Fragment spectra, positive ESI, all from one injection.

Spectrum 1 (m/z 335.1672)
303.1411;999 C12H24NaO7+ (loss of CH4O),304.1445;162,305.1463;21,335.1673;431 C13H28NaO8+ (precursor)
Result: Ion formula probably C13H28NaO8+. This ion alone may not settle the call. Elutes at 1.8 min.

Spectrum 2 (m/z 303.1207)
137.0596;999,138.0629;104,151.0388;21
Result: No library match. No confident formula. Elutes at 1.7 min.

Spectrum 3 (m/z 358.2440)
85.0290;122 C4H5O2+,86.0970;148,87.0446;999 C4H7O2+,125.0599;109 C7H9O2+,131.0704;230 C6H11O3+,159.0651;128 C7H11O4+ (loss of C8H25NO4),175.0990;170 C11H13NO+•,185.0807;110 C9H13O4+ (loss of C6H23NO4),197.0808;296,216.1229;666
Result: Ion formula probably C15H36NO8+. This spectrum alone may not be enough to confirm it. Elutes at 1.8 min.
Structure candidates for C15H32O8 [M+NH4]+, most likely first: COCCOCCOCCOCCOCCOCCOCCO (0.28); something else (0.72)

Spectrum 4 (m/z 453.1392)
85.0291;48 C4H5O2+,123.0442;523 C7H7O2+,139.0390;999 C7H7O3+,140.0442;82,147.0442;143 C9H7O2+,151.0393;42 C8H7O3+,165.0545;216 C9H9O3+,207.0652;69 C11H11O4+,291.0859;303 C15H15O6+ (loss of C6H10O5),292.0891;56
Result: Tentatively Catechin 7-O-glucopyranoside, OCC1OC(Oc2cc(O)c3c(c2)OC(c2ccc(O)c(O)c2)C(O)C3)C(O)C(O)C1O or a related isomer (C21H24O11, [M+H]+). Elutes at 1.5 min.
Structure candidates for C21H24O11 [M+H]+, most likely first: Catechin 7-O-glucopyranoside, OCC1OC(Oc2cc(O)c3c(c2)OC(c2ccc(O)c(O)c2)C(O)C3)C(O)C(O)C1O (0.50); Catechin-5-O-glucoside, OCC1OC(Oc2cc(O)cc3c2CC(O)C(c2ccc(O)c(O)c2)O3)C(O)C(O)C1O (0.17); Catechin 4'-O-glucopyranoside, OCC1OC(Oc2ccc(C3Oc4cc(O)cc(O)c4CC3O)cc2O)C(O)C(O)C1O (0.07); Catechin 3'-glucoside, OCC1OC(Oc2cc(C3Oc4cc(O)cc(O)c4CC3O)ccc2O)C(O)C(O)C1O (0.05); something else (0.21)

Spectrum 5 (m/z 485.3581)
81.0704;23,84.0813;51 C5H10N+ tetrahydropyridinium (piperidine type),102.0917;999 C5H12NO+,103.0949;59,123.1169;82 C9H15+,128.1070;57 C7H14NO+,184.1694;54 C11H22NO+ (*C1CC(C)(C)N(CCO)C(C)(C)C1),302.1958;139 C15H28NO5+ (*OC(=O)CCC(=O)OC1CC(C)(C)N(CCO)C(C)(C)C1),303.1990;28,485.3581;727 C26H49N2O6+ (precursor)
Result: Likely CC1(C)CC(OC(=O)CCC(=O)OC2CC(C)(C)N(CCO)C(C)(C)C2)CC(C)(C)N1CCO (C26H48N2O6, [M+H]+). Class: Piperidines. Elutes at 1.6 min.
Structure candidates for C26H48N2O6 [M+H]+, most likely first: CC1(C)CC(OC(=O)CCC(=O)OC2CC(C)(C)N(CCO)C(C)(C)C2)CC(C)(C)N1CCO (0.72); CCON1C(C)(C)CC(OC(=O)CCC(=O)OC2CC(C)(C)N(OCC)C(C)(C)C2)CC1(C)C (0.04); something else (0.24)

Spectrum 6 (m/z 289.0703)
119.0492;22,123.0440;563 C7H7O2+ (loss of C8H6O4),139.0387;999 C7H7O3+ (loss of C8H6O3),147.0437;183 C9H7O2+ (loss of C6H6O4),151.0386;33,161.0594;45 C10H9O2+ (loss of C5H4O4),163.0386;32,165.0543;168 C9H9O3+ (loss of C6H4O3),179.0699;30,207.0647;88 C11H11O4+ (loss of C4H2O2)
Result: Ion C15H13O6+, likely [M+H]+ of C15H12O6; structure open. Class: Flavonoids. Elutes at 1.7 min.
Structure candidates, most likely first: O=C1C=CC(C2Oc3cc(O)cc(O)c3CC2O)=CC1=O as [M+H]+ (0.18); Epigallocatechin, Oc1cc(O)c2c(c1)OC(c1cc(O)c(O)c(O)c1)C(O)C2 as [M+H-H2O]+ (0.05); Oc1ccc2c(c1)OC1c3c(O)cc(O)cc3OC2C1O as [M+H]+ (0.03); something else (0.74)

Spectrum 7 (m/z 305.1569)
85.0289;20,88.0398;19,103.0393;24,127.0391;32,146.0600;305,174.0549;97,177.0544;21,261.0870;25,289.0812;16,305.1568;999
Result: Composition C12H26NaO7+; not identified further. This ion alone may not settle the call. Elutes at 1.7 min.

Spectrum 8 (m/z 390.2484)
102.0917;948 C5H12NO+,123.1170;152 C9H15+,133.0648;87 C9H9O+,149.0233;999 C8H5O3+,161.0596;347 C10H9O2+,167.0338;99 C8H7O4+,185.0808;90 C9H13O4+,193.0859;188 C11H13O3+ (loss of C8H23NO4),244.1079;79,390.2482;545 C19H36NO7+ (precursor)
Result: Ion C19H36NO7+, likely [M+H]+ of C19H35NO7; structure open. Elutes at 1.8 min.
Structure candidates for C19H35NO7 [M+H]+, most likely first: CC1(C)CC(OC(=O)CCC(=O)OCCOCCO)CC(C)(C)N1CCO (in silico) (0.13); something else (0.87)

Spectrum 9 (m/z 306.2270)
85.0289;426 C4H5O2+,99.0445;394 C5H7O2+,101.0611;280,103.0394;445 C4H7O3+,127.0390;530 C6H7O3+ (loss of C9H25NO2),143.1065;288 C8H15O2+ (loss of C7H17NO3),149.0962;366 C10H13O+ (loss of C5H19NO4),207.1379;999 C13H19O2+ (loss of C2H13NO3),225.1485;943 C13H21O3+ (loss of C2H11NO2),226.1523;223
Result: Ion formula probably C15H32NO5+. This spectrum alone may not be enough to confirm it. Elutes at 1.6 min.

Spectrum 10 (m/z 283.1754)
89.0602;999 C4H9O2+ (*CCOCCO),99.0444;138 C5H7O2+ (loss of C7H20O5),109.0651;125 C7H9O+ (loss of C5H18O6),133.0860;528 C6H13O3+ (*CCOCCOCCO),177.1126;108 C8H17O4+ (*CCOCCOCCOCCO),225.0935;154,225.1135;185,253.0853;430,265.1462;231,269.0767;173
Result: Likely Hexaethylene glycol, OCCOCCOCCOCCOCCOCCO (C12H26O7, [M+H]+). A better scan would help confirm this. Elutes at 1.7 min.
Structure candidates for C12H26O7 [M+H]+, most likely first: Hexaethylene glycol, OCCOCCOCCOCCOCCOCCO (0.71); something else (0.29)

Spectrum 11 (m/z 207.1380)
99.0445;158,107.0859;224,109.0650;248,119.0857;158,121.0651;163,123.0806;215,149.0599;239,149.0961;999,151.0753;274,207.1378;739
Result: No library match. No confident formula. Losses from the precursor: C4H8 to 151.0753. Low-mass fragments fit 149.0961 C10H13O+, 123.0806 C8H11O+, 121.0651 C8H9O+, 119.0857 C9H11+, 109.0650 C7H9O+, 107.0859 C8H11+, 99.0445 C5H7O2+. Elutes at 1.5 min.

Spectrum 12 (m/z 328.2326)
89.0602;826 C4H9O2+,133.0859;663 C6H13O3+ (loss of C8H21NO4),134.0892;61,177.1120;234 C8H17O4+ (loss of C6H17NO3),195.1227;45 C8H19O5+ (loss of C6H15NO2),200.1027;58,239.1487;43 C10H23O6+ (loss of C4H11NO),283.1747;999 C12H27O7+ (loss of C2H7N),284.1780;173,328.2329;78 C14H34NO7+ (precursor)
Result: Tentatively CCOCCOCCOCCOCCOCCOCCO (C14H30O7, [M+NH4]+). Elutes at 1.6 min.
Structure candidates for C14H30O7 [M+NH4]+, most likely first: CCOCCOCCOCCOCCOCCOCCO (0.62); something else (0.38)

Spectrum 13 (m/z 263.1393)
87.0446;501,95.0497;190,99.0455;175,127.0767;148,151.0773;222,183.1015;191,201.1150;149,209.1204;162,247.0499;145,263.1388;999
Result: Ion formula probably C14H19N2O3+. A better scan would help confirm this. Elutes at 1.5 min.

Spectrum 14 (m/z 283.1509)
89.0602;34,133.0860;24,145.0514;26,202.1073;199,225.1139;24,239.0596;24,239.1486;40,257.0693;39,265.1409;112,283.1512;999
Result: Ion formula probably C13H24NaO5+. A better scan would help confirm this. Elutes at 1.5 min.

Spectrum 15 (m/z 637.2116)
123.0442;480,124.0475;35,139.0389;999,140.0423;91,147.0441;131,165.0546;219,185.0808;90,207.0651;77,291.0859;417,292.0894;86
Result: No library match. Ranked ion formulas (unconfirmed): C30H37O15+ 0.87. Top candidate: [M+H]+ of C30H36O15. Assuming C30H37O15+: fragments: 291.0859 C15H15O6+, 207.0651 C11H11O4+, 185.0808 C9H13O4+, 165.0546 C9H9O3+, 147.0441 C9H7O2+, 139.0389 C7H7O3+, 123.0442 C7H7O2+. Elutes at 1.8 min.

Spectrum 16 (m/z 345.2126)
86.0969;999 C5H12N+,123.0442;381 C7H7O2+,129.1023;399 C6H13N2O+,144.1018;148 C7H14NO2+,147.0440;271 C9H7O2+ (loss of C6H22N4O3),153.0546;141 C8H9O3+ (loss of C7H20N4O2),165.0546;357 C9H9O3+ (loss of C6H20N4O2),185.0834;336 C10H9N4+ (loss of C5H20O5),189.1233;442 C8H17N2O3+ (loss of C7H12N2O2),193.0495;544
Result: Ion C15H29N4O5+, likely [M+H]+ of C15H28N4O5; structure open. A better scan would help confirm this. Elutes at 1.7 min.

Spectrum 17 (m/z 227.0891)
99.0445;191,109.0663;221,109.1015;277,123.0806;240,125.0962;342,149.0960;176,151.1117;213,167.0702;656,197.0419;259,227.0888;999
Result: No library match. No confident formula. Low-mass fragments fit 125.0962 C8H13O+, 99.0445 C5H7O2+. Elutes at 1.6 min.

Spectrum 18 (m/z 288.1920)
113.0712;308 C5H9N2O+ (loss of C8H17NO3),123.0442;691 C7H7O2+ (loss of C6H19N3O2),135.0441;411 C8H7O2+ (loss of C5H19N3O2),139.0389;438 C7H7O3+ (loss of C6H19N3O),151.0389;178 C8H7O3+ (loss of C5H19N3O),163.0389;186,225.1596;795 C12H21N2O2+ (loss of CH5NO2),253.1546;185 C13H21N2O3+ (loss of H2O + NH3),271.1649;999 C13H23N2O4+ (loss of NH3),272.1679;200
Result: Ion C13H26N3O4+, likely [M+H]+ of C13H25N3O4; structure open. Elutes at 1.7 min.
Structure candidates for C13H25N3O4 [M+H]+, most likely first: Citrulline-C7:0, CCCCCCC(=O)NC(CCCNC(N)=O)C(=O)O (in silico) (0.10); something else (0.90)

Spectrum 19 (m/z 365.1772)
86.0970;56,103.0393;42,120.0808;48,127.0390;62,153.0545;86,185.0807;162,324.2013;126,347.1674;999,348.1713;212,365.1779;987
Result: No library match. No confident formula. Losses from the precursor: H2O to 347.1674. Low-mass fragments fit 153.0545 C8H9O3+, 127.0390 C6H7O3+, 86.0970 C5H12N+. Elutes at 1.8 min.

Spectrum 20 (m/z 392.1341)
123.0441;171 C7H7O2+,139.0389;110 C7H7O3+,147.0438;79 C9H7O2+,149.0233;372 C8H5O3+,151.0389;675 C8H7O3+,152.0421;66,165.0544;68 C9H9O3+,181.0494;78 C9H9O4+,303.0860;999 C16H15O6+ (loss of C3H7NO2),304.0894;219
Result: Ion C19H22NO8+, likely [M+NH4]+ of C19H18O8; structure open. Elutes at 1.5 min.

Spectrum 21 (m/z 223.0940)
99.0445;32 C5H7O2+ (loss of C5H9NaO2),107.0859;27 C8H11+ (loss of C2H5NaO4),115.0393;43 C5H7O3+ (loss of C5H9NaO),123.0807;31 C8H11O+ (loss of C2H5NaO3),149.0961;29 C10H13O+ (loss of H3NaO3),163.1252;34,165.0933;22,207.1004;24,207.1411;25,223.0941;999 C10H16NaO4+ (precursor)
Result: Ion formula probably C10H16NaO4+. Elutes at 1.6 min.

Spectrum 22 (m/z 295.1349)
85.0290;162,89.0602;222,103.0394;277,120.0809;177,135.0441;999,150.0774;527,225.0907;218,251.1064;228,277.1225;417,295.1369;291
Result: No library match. No confident formula. Low-mass fragments fit 150.0774 C6H8N5+, 103.0394 C4H7O3+, 89.0602 C4H9O2+, 85.0290 C4H5O2+. Possible markers: 89.0602 (polyethylene glycol unit). Elutes at 1.7 min.

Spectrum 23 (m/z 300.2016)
86.0970;184,89.0602;999 C4H9O2+ (*CCOCCO),116.0708;139,127.0755;56 C7H11O2+ (loss of C5H19NO5),133.0860;626 C6H13O3+ (*CCOCCOCCO),157.1338;94,177.1121;191,197.1285;115,283.1750;520 C12H27O7+ (loss of NH3),284.1782;94
Result: Likely Hexaethylene glycol, OCCOCCOCCOCCOCCOCCO (C12H26O7, [M+NH4]+). Elutes at 1.7 min.
Structure candidates for C12H26O7 [M+NH4]+, most likely first: Hexaethylene glycol, OCCOCCOCCOCCOCCOCCO (0.89); something else (0.11)

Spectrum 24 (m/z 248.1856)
85.0653;576 C5H9O+ (loss of C7H17NO3),99.0444;544 C5H7O2+ (loss of C7H19NO2),107.0857;165 C8H11+ (loss of C4H15NO4),109.0650;148 C7H9O+ (loss of C5H17NO3),125.0967;129 C8H13O+ (loss of C4H13NO3),149.0981;172,153.0910;168 C9H13O2+ (loss of C3H13NO2),167.1066;999 C10H15O2+ (loss of C2H11NO2),185.1171;334 C10H17O3+ (loss of C2H9NO),195.1016;146
Result: Ion C12H26NO4+, likely [M+NH4]+ of C12H22O4; structure open. Elutes at 1.5 min.

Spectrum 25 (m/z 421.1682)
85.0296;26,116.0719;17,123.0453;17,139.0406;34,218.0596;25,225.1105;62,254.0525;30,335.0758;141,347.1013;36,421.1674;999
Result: Composition C16H30NaO11+; not identified further. This ion alone may not settle the call. Elutes at 1.5 min.

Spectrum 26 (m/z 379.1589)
81.0340;161 C5H5O+,85.0289;461 C4H5O2+,97.0289;322 C5H5O2+,99.0445;236 C5H7O2+,101.0601;299 C5H9O2+,103.0393;454 C4H7O3+,109.0287;233 C6H5O2+,127.0391;999 C6H7O3+,181.0494;225 C9H9O4+ (loss of C7H18O6),259.1172;189 C12H19O6+ (loss of C4H8O4)
Result: Ion formula probably C16H27O10+. A better scan would help confirm this. Elutes at 1.6 min.

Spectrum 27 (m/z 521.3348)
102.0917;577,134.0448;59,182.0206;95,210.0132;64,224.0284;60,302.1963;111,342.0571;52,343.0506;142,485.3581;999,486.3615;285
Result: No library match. No confident formula. Losses from the precursor: HCl to 485.3581. Low-mass fragments fit 102.0917 C5H12NO+. Elutes at 1.6 min.

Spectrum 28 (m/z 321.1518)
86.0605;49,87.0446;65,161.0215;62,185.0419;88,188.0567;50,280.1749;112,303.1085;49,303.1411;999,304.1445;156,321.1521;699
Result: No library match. No confident formula. Losses from the precursor: H2O to 303.1411. Low-mass fragments fit 87.0446 C4H7O2+. Elutes at 1.5 min.

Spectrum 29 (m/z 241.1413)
95.0495;82 C6H7O+ (loss of C5H15NaO3),99.0444;92 C5H7O2+ (loss of C6H15NaO2),102.0917;88,107.0858;59 C8H11+ (loss of C3H11NaO4),109.0651;102 C7H9O+ (loss of C4H13NaO3),123.0806;59 C8H11O+ (loss of C3H11NaO3),149.0960;64 C10H13O+ (loss of CH9NaO3),181.0846;87 C8H14NaO3+ (loss of C3H8O),207.1378;69,241.1408;999 C11H22NaO4+ (precursor)
Result: Ion formula probably C11H22NaO4+. A better scan would help confirm this. Elutes at 1.8 min.

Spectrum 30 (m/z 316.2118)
85.0653;50 C5H9O+,87.0446;73 C4H7O2+,102.0917;50 C5H12NO+,115.0392;44 C5H7O3+,123.1170;45 C9H15+ (loss of C7H15NO5),159.0651;200 C7H11O4+ (loss of C9H19NO),176.0916;218 C7H14NO4+ (loss of C9H16O),216.1229;859 C10H18NO4+ (loss of C6H12O),217.1263;118,316.2115;999 C16H30NO5+ (precursor)
Result: Tentatively COC(=O)CCC(=O)OCCN1C(C)(C)CC(O)CC1(C)C (C16H29NO5, [M+H]+). Elutes at 1.5 min.
Structure candidates for C16H29NO5 [M+H]+, most likely first: COC(=O)CCC(=O)OCCN1C(C)(C)CC(O)CC1(C)C (0.65); C=C(CC(=O)OC)OOCCN1C(C)(C)CC(O)CC1(C)C (0.06); COC(=O)CCC(=O)OCCN1C(C)(C)CCC(O)C1(C)C (0.03); something else (0.26)

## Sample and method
Listed for the study as a whole: Homo sapiens, environmental samples
Acquired on: Orbitrap (Q-Exactive)
Preparation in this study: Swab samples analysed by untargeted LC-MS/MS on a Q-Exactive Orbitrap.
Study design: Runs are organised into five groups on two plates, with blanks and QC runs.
Run details: material: swab
